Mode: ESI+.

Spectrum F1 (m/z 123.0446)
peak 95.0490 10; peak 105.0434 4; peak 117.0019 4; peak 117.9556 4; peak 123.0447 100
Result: Tentative composition C7H7O2+. Elutes at 2.1 min.

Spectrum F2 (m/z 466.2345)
peak 89.0607 9; peak 102.0628 6; peak 133.0529 7; peak 144.0451 6 "C9H6NO+"; peak 144.0748 6
peak 159.0359 16; peak 159.1177 6; peak 161.0821 8; peak 174.0544 100 "C10H8NO2+"; peak 175.0526 12
peak 180.1067 6; peak 199.1111 7 "C14H15O+"; peak 235.1637 8 "C10H23N2O4+"; peak 237.0889 7; peak 251.1693 6
peak 269.1558 7; peak 293.2176 6; peak 310.8893 6; peak 347.0590 7; peak 373.2349 6
peak 386.0743 6; peak 413.3063 7; peak 415.2749 7; peak 448.1800 7; peak 449.3224 6
peak 455.2394 6; peak 463.3043 6; peak 466.2343 36 "C26H32N3O5+ precursor"
Result: Tentative composition C26H32N3O5+. Elutes at 4.0 min.

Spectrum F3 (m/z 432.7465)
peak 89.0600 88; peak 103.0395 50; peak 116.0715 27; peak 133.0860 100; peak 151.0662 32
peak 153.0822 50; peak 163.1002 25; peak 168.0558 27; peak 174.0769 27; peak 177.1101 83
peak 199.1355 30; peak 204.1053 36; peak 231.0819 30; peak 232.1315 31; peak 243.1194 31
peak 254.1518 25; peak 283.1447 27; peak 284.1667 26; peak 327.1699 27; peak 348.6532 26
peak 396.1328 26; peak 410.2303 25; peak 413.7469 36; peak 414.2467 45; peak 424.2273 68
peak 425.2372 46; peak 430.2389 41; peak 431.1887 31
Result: Fragments with one fitting formula: 133.0860 C6H13O3+, 103.0395 C4H7O3+, 89.0600 C4H9O2+. Commonly read as 133.0860 (polyethylene glycol unit), 89.0600 (polyethylene glycol unit), though other structures fit. Elutes at 3.3 min.

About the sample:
Source: Homo sapiens
Acquired on: maXis
Study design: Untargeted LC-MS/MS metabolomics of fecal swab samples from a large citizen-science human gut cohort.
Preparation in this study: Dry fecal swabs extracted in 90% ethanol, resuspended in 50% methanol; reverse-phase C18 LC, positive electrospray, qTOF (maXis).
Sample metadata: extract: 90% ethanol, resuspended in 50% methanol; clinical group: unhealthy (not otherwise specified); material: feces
Dataset: AmericanGut3K dataset
